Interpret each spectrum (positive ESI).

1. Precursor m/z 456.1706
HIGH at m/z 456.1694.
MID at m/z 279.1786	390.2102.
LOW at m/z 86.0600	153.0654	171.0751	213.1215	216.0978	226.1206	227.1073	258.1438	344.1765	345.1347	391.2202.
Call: Ion C17H31N5NaO4S2+, likely [M+Na]+ of C17H31N5O4S2; structure open. This ion alone may not settle the call. Confidence 0.80. tR 0.5 min.
Peak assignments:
- 86.0600 C4H8NO+
- 153.0654 C7H9N2O2+
- 213.1215 C8H18N2NaO3+
- 216.0978 C8H14N3O4+
- 226.1206 C13H17NNaO+
- 279.1786 C12H24N4NaO2+
- 390.2102 C17H29N5NaO4+ loss of H2S2
- 391.2202 C17H30N5NaO4+•
- 456.1694 precursor

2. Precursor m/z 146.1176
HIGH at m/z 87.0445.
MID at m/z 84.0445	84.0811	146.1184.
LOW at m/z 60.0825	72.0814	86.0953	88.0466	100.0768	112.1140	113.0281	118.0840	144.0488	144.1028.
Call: [M]+ of C7H16NO2; best candidate, uncertain: Acetylcholine, CC(=O)OCC[N+](C)(C)C. Confidence 0.56. tR 0.2 min.
Possible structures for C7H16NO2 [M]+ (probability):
- Acetylcholine, CC(=O)OCC[N+](C)(C)C: 56%
- Deoxycarnitine, C[N+](C)(C)CCCC(=O)O: 9%
- none of these: 35%
Peak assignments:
- 72.0814 C4H10N+ loss of C3H6O2
- 84.0445 C4H6NO+ loss of C3H10O
- 84.0811 C5H10N+ loss of C2H6O2
- 87.0445 C4H7O2+ loss of C3H9N
- 100.0768 C5H10NO+ loss of C2H6O
- 146.1184 precursor

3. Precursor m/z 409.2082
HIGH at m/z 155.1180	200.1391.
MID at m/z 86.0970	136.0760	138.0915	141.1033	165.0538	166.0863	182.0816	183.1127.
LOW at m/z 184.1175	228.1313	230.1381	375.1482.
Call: Tentatively Asn-Leu-Tyr, CC(C)CC(NC(=O)C(N)CC(N)=O)C(=O)NC(Cc1ccc(O)cc1)C(=O)O or a related isomer (C19H28N4O6, [M+H]+). Class: Polypeptides. Confidence 0.52. tR 2.8 min.
Possible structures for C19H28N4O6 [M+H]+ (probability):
- Asn-Leu-Tyr, CC(C)CC(NC(=O)C(N)CC(N)=O)C(=O)NC(Cc1ccc(O)cc1)C(=O)O: 42%
- Asn-Ile-Tyr, CCC(C)C(NC(=O)C(N)CC(N)=O)C(=O)NC(Cc1ccc(O)cc1)C(=O)O: 10%
- none of these: 48%
Peak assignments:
- 86.0970 C5H12N+
- 136.0760 C8H10NO+
- 138.0915 C8H12NO+
- 141.1033 C7H13N2O+
- 155.1180 C8H15N2O+
- 165.0538 C7H7N3O2+•
- 166.0863 C9H12NO2+
- 182.0816 C9H12NO3+
- 183.1127 C9H15N2O2+
- 200.1391 C9H18N3O2+
- 230.1381 C11H20NO4+

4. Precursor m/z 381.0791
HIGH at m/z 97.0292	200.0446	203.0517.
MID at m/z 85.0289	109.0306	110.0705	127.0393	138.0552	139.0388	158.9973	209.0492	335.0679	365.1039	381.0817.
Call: Tentative composition C12H22KO11+. This ion alone may not settle the call. tR 0.2 min.

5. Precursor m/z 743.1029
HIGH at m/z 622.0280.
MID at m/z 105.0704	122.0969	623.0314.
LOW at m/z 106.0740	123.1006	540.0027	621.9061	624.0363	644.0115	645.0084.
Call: Fragments with one fitting formula: 122.0969 C8H12N+, 105.0704 C8H9+. tR 0.8 min.

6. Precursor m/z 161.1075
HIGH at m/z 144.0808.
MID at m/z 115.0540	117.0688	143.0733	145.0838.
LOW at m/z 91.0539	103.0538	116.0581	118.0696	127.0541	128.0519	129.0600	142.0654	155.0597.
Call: [M+H]+ of C10H12N2, probably Tryptamine, NCCc1c[nH]c2ccccc12. Class: Indoles and derivatives. Confidence 0.83. tR 1.7 min.
Possible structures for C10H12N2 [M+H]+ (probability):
- Tryptamine, NCCc1c[nH]c2ccccc12: 83%
- none of these: 17%
Peak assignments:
- 91.0539 C7H7+ loss of C3H6N2
- 115.0540 C9H7+ loss of CH6N2
- 143.0733 C10H9N+•
- 144.0808 C10H10N+ loss of NH3

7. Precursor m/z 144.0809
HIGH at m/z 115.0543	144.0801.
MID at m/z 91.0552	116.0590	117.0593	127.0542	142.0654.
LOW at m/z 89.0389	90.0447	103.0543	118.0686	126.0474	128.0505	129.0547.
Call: The ion is C10H10N+. This scan alone may not settle the call. Confidence 0.98. tR 1.7 min.
Peak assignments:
- 89.0389 C7H5+ loss of C3H5N
- 91.0552 C7H7+ loss of C3H3N
- 103.0543 C8H7+ loss of C2H3N
- 115.0543 C9H7+ loss of CH3N
- 127.0542 C10H7+ loss of NH3
- 128.0505 C9H6N+ loss of CH4
- 144.0801 precursor

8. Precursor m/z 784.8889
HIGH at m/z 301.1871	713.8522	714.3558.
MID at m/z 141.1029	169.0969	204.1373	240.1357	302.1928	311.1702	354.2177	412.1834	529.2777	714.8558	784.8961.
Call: Fragments with one fitting formula: 141.1029 C7H13N2O+. tR 3.0 min.

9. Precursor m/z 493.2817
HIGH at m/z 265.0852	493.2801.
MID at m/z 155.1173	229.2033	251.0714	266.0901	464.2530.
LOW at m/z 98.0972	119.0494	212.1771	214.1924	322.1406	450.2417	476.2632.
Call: Tentatively O=C1C2c3cc(ccc3OC2c2ccc(O)cc2)C2CC(O)=NCCCN1CCCCNCCCN2 or a related isomer (C28H36N4O4, [M+H]+). Confidence 0.51. tR 3.2 min.
Possible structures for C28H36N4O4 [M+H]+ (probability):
- O=C1C2c3cc(ccc3OC2c2ccc(O)cc2)C2CC(O)=NCCCN1CCCCNCCCN2: 35%
- O=C1CC2NCCCNCCCCN(CCCN1)C(=O)C=Cc1ccc(O)c(c1)Oc1ccc2cc1: 12%
- O=C1CC2NCCCNCCCCN(CCCN1)C(=O)C1c3c(cccc32)OC1c1ccc(O)cc1: 11%
- O=C1CC2NCCCCNCCCN(CCCN1)C(=O)C1c3cc2ccc3OC1c1ccc(O)cc1: 6%
- none of these: 36%
Peak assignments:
- 98.0972 C6H12N+
- 119.0494 C8H7O+
- 155.1173 C8H15N2O+
- 214.1924 C11H24N3O+
- 229.2033 C11H25N4O+
- 251.0714 C16H11O3+
- 493.2801 precursor

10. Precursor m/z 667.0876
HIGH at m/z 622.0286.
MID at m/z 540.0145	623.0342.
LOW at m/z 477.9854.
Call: Reads as inorganic or metal-containing ion. This scan alone may not settle the call. Confidence 0.74. tR 0.1 min.

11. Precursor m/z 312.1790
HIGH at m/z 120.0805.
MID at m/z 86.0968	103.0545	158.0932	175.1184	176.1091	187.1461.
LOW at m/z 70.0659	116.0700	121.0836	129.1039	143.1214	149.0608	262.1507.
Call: Fragments with one fitting formula: 120.0805 C8H10N+, 103.0545 C8H7+, 86.0968 C5H12N+. Often a marker: 120.0805 (phenylalanine immonium); isomers are possible. tR 2.9 min.

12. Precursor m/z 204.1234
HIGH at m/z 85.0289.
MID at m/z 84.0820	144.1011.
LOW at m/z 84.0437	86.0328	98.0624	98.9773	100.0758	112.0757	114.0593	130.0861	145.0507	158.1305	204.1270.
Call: The ion is C9H18NO4+. This scan alone may not settle the call. Confidence 0.98. tR 0.3 min.
Peak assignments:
- 84.0437 C4H6NO+
- 85.0289 C4H5O2+
- 100.0758 C5H10NO+
- 144.1011 C7H14NO2+ loss of C2H4O2
- 145.0507 C6H9O4+ loss of C3H9N

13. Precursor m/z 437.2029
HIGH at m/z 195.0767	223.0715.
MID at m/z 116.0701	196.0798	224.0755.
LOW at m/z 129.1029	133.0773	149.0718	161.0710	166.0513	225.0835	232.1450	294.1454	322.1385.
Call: Tentative composition C20H29N4O7+. Confidence 0.58. tR 2.8 min.
Peak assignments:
- 116.0701 C5H10NO2+
- 161.0710 C9H9N2O+
- 195.0767 C9H11N2O3+
- 223.0715 C10H11N2O4+
- 232.1450 C13H18N3O+
- 294.1454 C14H20N3O4+

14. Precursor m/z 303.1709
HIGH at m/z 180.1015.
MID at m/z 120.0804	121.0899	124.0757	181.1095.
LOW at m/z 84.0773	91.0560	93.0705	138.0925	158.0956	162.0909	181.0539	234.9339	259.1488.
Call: Tentative composition C17H23N2O3+. Confidence 0.53. tR 3.6 min.
Peak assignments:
- 93.0705 C7H9+
- 120.0804 C8H10N+
- 124.0757 C7H10NO+
- 162.0909 C10H12NO+
- 180.1015 C10H14NO2+
- 181.1095 C10H15NO2+•

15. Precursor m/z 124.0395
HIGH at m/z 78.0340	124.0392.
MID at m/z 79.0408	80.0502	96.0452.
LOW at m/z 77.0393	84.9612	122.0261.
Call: [M+H]+ of C6H5NO2, probably nicotinic acid, O=C(O)c1cccnc1. Class: Pyridines and derivatives. Confidence 0.88. tR 0.3 min.
Possible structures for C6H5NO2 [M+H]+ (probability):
- nicotinic acid, O=C(O)c1cccnc1: 88%
- none of these: 12%
Peak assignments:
- 78.0340 C5H4N+ loss of CH2O2
- 79.0408 C5H5N+•
- 80.0502 C5H6N+ loss of CO2
- 96.0452 C5H6NO+ loss of CO
- 124.0392 precursor

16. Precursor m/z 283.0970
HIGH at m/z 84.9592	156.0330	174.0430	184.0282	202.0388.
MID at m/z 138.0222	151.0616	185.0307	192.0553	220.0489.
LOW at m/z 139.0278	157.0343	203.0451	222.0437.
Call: Reads as calcium adduct ion (CaC11H19N2O4+). Confidence 0.78. tR 0.6 min.

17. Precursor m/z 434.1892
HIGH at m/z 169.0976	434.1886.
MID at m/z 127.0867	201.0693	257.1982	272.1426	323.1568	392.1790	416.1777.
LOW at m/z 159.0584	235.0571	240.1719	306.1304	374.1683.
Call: Ion C17H32N5O4S2+, likely [M+H]+ of C17H31N5O4S2; structure open. Confidence 0.85. tR 0.5 min.
Peak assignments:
- 127.0867 C6H11N2O+
- 159.0584 C6H11N2OS+
- 169.0976 C8H13N2O2+
- 257.1982 C12H25N4O2+
- 272.1426 C12H22N3O2S+
- 306.1304 C12H24N3O2S2+
- 323.1568 C12H27N4O2S2+
- 374.1683 C15H28N5O2S2+ loss of C2H4O2
- 392.1790 C15H30N5O3S2+ loss of C2H2O
- 416.1777 C17H30N5O3S2+ loss of H2O
- 434.1886 precursor

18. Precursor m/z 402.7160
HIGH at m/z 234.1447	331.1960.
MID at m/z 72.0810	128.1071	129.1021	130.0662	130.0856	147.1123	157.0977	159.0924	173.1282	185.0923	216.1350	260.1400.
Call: Fragments with one fitting formula: 159.0924 C10H11N2+, 157.0977 C7H13N2O2+, 129.1021 C6H13N2O+, 128.1071 C7H14NO+, 72.0810 C4H10N+. Often a marker: 159.0924 (tryptophan immonium); isomers are possible. tR 2.8 min.

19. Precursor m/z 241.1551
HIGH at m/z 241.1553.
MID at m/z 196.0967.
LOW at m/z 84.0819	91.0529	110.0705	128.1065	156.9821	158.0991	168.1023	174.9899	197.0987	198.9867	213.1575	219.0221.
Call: The ion is C12H21N2O3+. This scan alone may not settle the call. Confidence 0.97. tR 0.4 min.
Peak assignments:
- 128.1065 C7H14NO+
- 168.1023 C9H14NO2+ loss of C3H7NO
- 196.0967 C10H14NO3+ loss of C2H7N
- 241.1553 precursor

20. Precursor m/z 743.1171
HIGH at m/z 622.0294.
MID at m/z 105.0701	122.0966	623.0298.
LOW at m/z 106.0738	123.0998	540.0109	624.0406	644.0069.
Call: Fragments with one fitting formula: 122.0966 C8H12N+, 105.0701 C8H9+. tR 0.9 min.

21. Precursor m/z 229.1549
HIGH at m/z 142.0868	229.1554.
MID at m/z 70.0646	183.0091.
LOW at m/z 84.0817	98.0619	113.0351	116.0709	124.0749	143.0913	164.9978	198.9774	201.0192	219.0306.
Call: The ion is C11H21N2O3+. This scan alone may not settle the call. Confidence 0.96. tR 0.4 min.
Possible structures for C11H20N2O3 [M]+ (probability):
- Tmap, CC(C(=O)N1CCCC1C(=O)[O-])[N+](C)(C)C: 25%
- none of these: 75%
Peak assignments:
- 70.0646 C4H8N+
- 84.0817 C5H10N+
- 113.0351 C4H5N2O2+
- 116.0709 C5H10NO2+
- 124.0749 C7H10NO+
- 142.0868 C7H12NO2+ loss of C4H9NO
- 229.1554 precursor

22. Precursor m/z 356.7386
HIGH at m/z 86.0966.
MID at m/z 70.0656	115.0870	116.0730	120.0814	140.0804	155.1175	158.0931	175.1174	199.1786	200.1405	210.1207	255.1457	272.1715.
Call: Fragments with one fitting formula: 120.0814 C8H10N+, 115.0870 C5H11N2O+, 86.0966 C5H12N+, 70.0656 C4H8N+. Often a marker: 120.0814 (phenylalanine immonium), 86.0966 (leucine or isoleucine immonium), 70.0656 (proline immonium); isomers are possible. tR 3.1 min.

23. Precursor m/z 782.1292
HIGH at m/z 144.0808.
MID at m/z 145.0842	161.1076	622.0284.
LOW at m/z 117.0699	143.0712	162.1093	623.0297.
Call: Fragments with one fitting formula: 161.1076 C10H13N2+, 144.0808 C10H10N+. tR 1.7 min.

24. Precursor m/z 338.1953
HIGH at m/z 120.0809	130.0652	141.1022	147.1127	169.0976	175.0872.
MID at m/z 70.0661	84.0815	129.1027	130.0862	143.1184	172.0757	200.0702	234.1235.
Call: Fragments with one fitting formula: 147.1127 C6H15N2O2+, 143.1184 C7H15N2O+, 141.1022 C7H13N2O+, 130.0862 C6H12NO2+, 130.0652 C9H8N+, 129.1027 C6H13N2O+, 120.0809 C8H10N+, 84.0815 C5H10N+. Often a marker: 130.0652 (indole methylene), 120.0809 (phenylalanine immonium), 84.0815 (lysine or pipecolate immonium); isomers are possible. tR 2.9 min.

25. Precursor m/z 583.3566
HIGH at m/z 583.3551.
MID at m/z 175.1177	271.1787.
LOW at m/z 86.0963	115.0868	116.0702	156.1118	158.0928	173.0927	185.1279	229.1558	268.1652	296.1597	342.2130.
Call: Fragments with one fitting formula: 173.0927 C7H13N2O3+, 158.0928 C6H12N3O2+, 116.0702 C5H10NO2+, 115.0868 C5H11N2O+, 86.0963 C5H12N+. Often a marker: 86.0963 (leucine or isoleucine immonium); isomers are possible. tR 3.3 min.

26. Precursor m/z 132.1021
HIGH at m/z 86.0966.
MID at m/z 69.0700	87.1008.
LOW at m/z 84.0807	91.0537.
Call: Tentatively Leucine, CC(C)CC(N)C(=O)O or a related isomer (C6H13NO2, [M+H]+). Class: Carboxylic acids and derivatives. Confidence 0.56. tR 0.4 min.
Possible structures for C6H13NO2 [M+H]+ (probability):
- Leucine, CC(C)CC(N)C(=O)O: 56%
- Isoleucine, CCC(C)C(N)C(=O)O: 8%
- none of these: 36%
Peak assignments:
- 69.0700 C5H9+ loss of CH5NO2
- 86.0966 C5H12N+ loss of CH2O2

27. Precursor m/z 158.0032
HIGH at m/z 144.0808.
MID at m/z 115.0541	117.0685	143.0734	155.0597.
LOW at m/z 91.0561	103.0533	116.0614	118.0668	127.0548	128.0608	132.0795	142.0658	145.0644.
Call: No annotation. tR 1.7 min.

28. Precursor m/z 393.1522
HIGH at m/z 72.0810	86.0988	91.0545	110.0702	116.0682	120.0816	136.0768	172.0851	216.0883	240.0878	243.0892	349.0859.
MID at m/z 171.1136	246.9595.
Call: Ion C16H21N6O6+, likely [M+H]+ of C16H20N6O6; structure open. This scan alone may not settle the call. Confidence 0.77. tR 3.0 min.
Possible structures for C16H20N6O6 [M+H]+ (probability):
- COC(=O)NC(C(=O)OC)C(O)Cc1c(C)nc2n(C)c3nc[nH]c3c(=O)n12: 39%
- none of these: 61%
Peak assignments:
- 72.0810 C4H10N+
- 91.0545 C7H7+
- 120.0816 C8H10N+
- 171.1136 C8H15N2O2+
- 216.0883 C10H10N5O+

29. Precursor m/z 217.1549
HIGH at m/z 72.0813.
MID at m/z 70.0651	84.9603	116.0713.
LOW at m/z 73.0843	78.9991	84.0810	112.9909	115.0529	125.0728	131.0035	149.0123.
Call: Tentative composition C10H21N2O3+. The call may need more than this one scan. Confidence 0.80. tR 0.6 min.
Possible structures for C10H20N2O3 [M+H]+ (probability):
- Valylvaline, CC(C)C(N)C(=O)NC(C(=O)O)C(C)C: 11%
- none of these: 89%
Peak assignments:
- 70.0651 C4H8N+
- 72.0813 C4H10N+
- 84.0810 C5H10N+
- 116.0713 C5H10NO2+

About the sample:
Organism or sample type: Acinonyx jubatus
Mass spectrometer: maXis
This injection: treatment: beef-only diet; method: C18 UHPLC, maXis Q-TOF, positive mode; material: feces; extract: 50% methanol
Dataset: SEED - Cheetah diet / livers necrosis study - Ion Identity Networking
Tags: cheetah, liver, diet, food, fecal
